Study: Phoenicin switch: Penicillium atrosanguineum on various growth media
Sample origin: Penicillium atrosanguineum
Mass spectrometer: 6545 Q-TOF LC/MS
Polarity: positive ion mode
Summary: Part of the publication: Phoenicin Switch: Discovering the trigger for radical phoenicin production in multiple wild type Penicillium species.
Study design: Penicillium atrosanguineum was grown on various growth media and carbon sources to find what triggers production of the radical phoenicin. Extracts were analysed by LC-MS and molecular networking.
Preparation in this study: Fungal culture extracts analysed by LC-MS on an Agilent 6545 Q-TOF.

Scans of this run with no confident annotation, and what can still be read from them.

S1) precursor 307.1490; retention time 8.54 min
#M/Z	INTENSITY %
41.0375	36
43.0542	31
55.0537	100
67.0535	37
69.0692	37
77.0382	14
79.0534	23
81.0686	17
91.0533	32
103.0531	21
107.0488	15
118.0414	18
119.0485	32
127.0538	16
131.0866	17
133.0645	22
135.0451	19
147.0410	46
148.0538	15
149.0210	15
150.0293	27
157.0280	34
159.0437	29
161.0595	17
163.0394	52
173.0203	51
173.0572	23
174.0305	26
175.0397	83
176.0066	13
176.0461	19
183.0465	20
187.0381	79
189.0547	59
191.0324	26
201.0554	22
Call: Low-mass fragments fit 127.0538 C10H7+, 79.0534 C6H7+, 77.0382 C6H5+, 69.0692 C5H9+, 67.0535 C5H7+, 55.0537 C4H7+, 43.0542 C3H7+, 41.0375 C3H5+.

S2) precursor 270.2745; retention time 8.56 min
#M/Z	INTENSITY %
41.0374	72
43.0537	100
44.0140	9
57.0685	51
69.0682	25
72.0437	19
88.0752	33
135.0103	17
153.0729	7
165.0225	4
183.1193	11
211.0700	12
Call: Low-mass fragments fit 43.0537 C3H7+.

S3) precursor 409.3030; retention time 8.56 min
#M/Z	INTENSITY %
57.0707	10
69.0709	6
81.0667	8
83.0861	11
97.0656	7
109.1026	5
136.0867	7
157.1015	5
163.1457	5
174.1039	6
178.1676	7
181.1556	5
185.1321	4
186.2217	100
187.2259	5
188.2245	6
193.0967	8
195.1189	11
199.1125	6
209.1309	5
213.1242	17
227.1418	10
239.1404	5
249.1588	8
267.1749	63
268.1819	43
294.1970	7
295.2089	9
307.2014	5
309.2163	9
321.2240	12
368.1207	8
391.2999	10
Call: Low-mass fragments fit 157.1015 C12H13+, 97.0656 C6H9O+, 83.0861 C6H11+, 57.0707 C4H9+.

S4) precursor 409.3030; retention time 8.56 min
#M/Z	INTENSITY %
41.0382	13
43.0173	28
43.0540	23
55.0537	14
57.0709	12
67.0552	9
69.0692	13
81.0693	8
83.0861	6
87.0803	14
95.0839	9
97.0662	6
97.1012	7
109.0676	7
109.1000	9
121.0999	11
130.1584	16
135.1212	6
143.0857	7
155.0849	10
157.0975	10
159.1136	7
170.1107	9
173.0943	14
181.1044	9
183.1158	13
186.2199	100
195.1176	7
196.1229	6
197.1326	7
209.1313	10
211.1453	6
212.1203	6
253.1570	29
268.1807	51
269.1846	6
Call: Low-mass fragments fit 155.0849 C12H11+, 143.0857 C11H11+, 130.1584 C8H20N+, 97.1012 C7H13+, 83.0861 C6H11+, 81.0693 C6H9+, 69.0692 C5H9+, 67.0552 C5H7+, 55.0537 C4H7+, 43.0540 C3H7+, 43.0173 C2H3O+, 41.0382 C3H5+.

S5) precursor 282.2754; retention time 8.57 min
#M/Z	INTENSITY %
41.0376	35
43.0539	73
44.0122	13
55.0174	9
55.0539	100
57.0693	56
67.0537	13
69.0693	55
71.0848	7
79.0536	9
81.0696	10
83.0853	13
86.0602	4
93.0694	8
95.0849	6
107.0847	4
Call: Low-mass fragments fit 81.0696 C6H9+, 79.0536 C6H7+, 71.0848 C5H11+, 69.0693 C5H9+, 67.0537 C5H7+, 57.0693 C4H9+, 55.0539 C4H7+, 55.0174 C3H3O+, 43.0539 C3H7+, 41.0376 C3H5+.

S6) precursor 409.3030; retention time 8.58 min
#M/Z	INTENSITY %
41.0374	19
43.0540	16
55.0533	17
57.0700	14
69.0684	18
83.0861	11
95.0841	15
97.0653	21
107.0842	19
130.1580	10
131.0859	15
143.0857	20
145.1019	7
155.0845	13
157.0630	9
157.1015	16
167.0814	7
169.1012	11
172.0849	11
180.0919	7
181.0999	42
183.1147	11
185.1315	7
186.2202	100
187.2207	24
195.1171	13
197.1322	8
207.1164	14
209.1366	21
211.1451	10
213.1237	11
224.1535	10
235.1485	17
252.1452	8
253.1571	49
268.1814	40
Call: Low-mass fragments fit 169.1012 C13H13+, 157.1015 C12H13+, 145.1019 C11H13+, 143.0857 C11H11+, 131.0859 C10H11+, 130.1580 C8H20N+, 97.0653 C6H9O+, 83.0861 C6H11+, 57.0700 C4H9+, 55.0533 C4H7+, 43.0540 C3H7+, 41.0374 C3H5+.

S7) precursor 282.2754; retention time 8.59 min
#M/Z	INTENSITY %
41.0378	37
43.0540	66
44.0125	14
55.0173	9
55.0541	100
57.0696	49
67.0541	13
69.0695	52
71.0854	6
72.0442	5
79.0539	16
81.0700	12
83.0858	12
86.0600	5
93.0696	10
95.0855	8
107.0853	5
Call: Low-mass fragments fit 81.0700 C6H9+, 79.0539 C6H7+, 72.0442 C3H6NO+, 71.0854 C5H11+, 69.0695 C5H9+, 67.0541 C5H7+, 57.0696 C4H9+, 55.0541 C4H7+, 55.0173 C3H3O+, 43.0540 C3H7+, 41.0378 C3H5+.

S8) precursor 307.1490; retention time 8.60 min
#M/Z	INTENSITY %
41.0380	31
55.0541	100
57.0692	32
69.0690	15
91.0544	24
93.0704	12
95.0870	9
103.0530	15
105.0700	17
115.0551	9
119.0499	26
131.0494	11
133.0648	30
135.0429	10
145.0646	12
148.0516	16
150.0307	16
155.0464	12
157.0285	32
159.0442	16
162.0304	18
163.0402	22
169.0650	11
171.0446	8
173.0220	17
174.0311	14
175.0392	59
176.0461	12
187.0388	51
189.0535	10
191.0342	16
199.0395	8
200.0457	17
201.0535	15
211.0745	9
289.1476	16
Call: Low-mass fragments fit 115.0551 C9H7+, 105.0700 C8H9+, 93.0704 C7H9+, 91.0544 C7H7+, 69.0690 C5H9+, 57.0692 C4H9+, 55.0541 C4H7+, 41.0380 C3H5+.

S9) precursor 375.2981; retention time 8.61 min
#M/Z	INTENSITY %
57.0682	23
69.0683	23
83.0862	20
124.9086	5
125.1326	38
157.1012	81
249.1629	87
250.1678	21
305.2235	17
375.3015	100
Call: Low-mass fragments fit 157.1012 C12H13+, 125.1326 C9H17+, 83.0862 C6H11+. Candidate ion formulas, none certain: C23H39N2O2+ (score 0.33, explains 57%).

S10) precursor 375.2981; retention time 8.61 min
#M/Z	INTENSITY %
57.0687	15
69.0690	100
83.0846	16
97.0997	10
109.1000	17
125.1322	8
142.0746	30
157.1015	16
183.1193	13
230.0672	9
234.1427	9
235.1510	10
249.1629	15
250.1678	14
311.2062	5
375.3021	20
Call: Low-mass fragments fit 157.1015 C12H13+, 125.1322 C9H17+, 83.0846 C6H11+, 69.0690 C5H9+.

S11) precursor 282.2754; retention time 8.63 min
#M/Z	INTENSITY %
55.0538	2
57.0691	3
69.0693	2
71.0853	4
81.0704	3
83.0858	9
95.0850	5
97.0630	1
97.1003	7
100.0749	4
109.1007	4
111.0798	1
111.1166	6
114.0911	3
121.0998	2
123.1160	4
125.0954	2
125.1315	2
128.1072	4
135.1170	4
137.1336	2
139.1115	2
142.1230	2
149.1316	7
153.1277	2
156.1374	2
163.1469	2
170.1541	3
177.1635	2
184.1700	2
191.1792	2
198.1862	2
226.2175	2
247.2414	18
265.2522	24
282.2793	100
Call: Low-mass fragments fit 81.0704 C6H9+, 71.0853 C5H11+, 69.0693 C5H9+, 57.0691 C4H9+, 55.0538 C4H7+.

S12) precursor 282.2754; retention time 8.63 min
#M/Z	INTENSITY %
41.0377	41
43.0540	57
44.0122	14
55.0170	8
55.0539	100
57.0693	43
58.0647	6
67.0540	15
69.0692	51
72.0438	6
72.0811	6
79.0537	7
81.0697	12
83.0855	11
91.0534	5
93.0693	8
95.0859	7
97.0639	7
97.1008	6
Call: Low-mass fragments fit 81.0697 C6H9+, 79.0537 C6H7+, 72.0811 C4H10N+, 72.0438 C3H6NO+, 69.0692 C5H9+, 67.0540 C5H7+, 58.0647 C3H8N+, 57.0693 C4H9+, 55.0539 C4H7+, 55.0170 C3H3O+, 43.0540 C3H7+, 41.0377 C3H5+.

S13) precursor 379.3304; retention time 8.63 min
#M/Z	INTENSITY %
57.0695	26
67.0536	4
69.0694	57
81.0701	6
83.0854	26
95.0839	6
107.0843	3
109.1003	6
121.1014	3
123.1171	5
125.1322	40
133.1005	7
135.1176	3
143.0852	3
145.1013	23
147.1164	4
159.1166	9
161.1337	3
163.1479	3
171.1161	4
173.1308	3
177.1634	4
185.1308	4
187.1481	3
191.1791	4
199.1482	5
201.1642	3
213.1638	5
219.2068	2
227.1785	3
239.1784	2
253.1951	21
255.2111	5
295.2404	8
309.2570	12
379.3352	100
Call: Low-mass fragments fit 171.1161 C13H15+, 163.1479 C12H19+, 159.1166 C12H15+, 147.1164 C11H15+, 145.1013 C11H13+, 143.0852 C11H11+, 133.1005 C10H13+, 125.1322 C9H17+, 123.1171 C9H15+, 121.1014 C9H13+, 109.1003 C8H13+, 83.0854 C6H11+, 81.0701 C6H9+, 69.0694 C5H9+, 67.0536 C5H7+, 57.0695 C4H9+. Candidate ion formulas, none certain: C23H43N2O2+ (score 0.35, explains 74%).

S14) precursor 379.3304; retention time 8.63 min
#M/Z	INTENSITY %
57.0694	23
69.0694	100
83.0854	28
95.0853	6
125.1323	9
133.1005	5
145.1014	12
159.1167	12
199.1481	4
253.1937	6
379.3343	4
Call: Low-mass fragments fit 159.1167 C12H15+, 145.1014 C11H13+, 133.1005 C10H13+, 125.1323 C9H17+, 95.0853 C7H11+, 83.0854 C6H11+, 69.0694 C5H9+, 57.0694 C4H9+. Candidate ion formulas, none certain: C23H43N2O2+ (score 0.47, explains 93%).

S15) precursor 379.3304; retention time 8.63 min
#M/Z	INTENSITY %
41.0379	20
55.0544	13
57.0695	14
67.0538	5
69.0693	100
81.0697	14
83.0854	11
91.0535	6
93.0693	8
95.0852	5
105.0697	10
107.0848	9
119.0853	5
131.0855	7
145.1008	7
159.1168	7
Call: Low-mass fragments fit 159.1168 C12H15+, 145.1008 C11H13+, 131.0855 C10H11+, 119.0853 C9H11+, 107.0848 C8H11+, 105.0697 C8H9+, 95.0852 C7H11+, 93.0693 C7H9+, 91.0535 C7H7+, 83.0854 C6H11+, 81.0697 C6H9+, 69.0693 C5H9+, 57.0695 C4H9+, 55.0544 C4H7+, 41.0379 C3H5+.

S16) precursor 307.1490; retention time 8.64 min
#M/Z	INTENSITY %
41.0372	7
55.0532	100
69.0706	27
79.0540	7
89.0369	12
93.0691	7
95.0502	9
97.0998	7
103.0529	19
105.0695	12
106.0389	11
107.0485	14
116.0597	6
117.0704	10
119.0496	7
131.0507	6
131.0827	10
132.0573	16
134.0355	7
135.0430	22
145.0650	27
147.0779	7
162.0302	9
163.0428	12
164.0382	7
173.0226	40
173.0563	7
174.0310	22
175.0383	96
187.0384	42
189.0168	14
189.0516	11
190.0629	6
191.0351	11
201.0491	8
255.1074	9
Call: Low-mass fragments fit 117.0704 C9H9+, 105.0695 C8H9+, 93.0691 C7H9+, 79.0540 C6H7+, 69.0706 C5H9+, 55.0532 C4H7+.
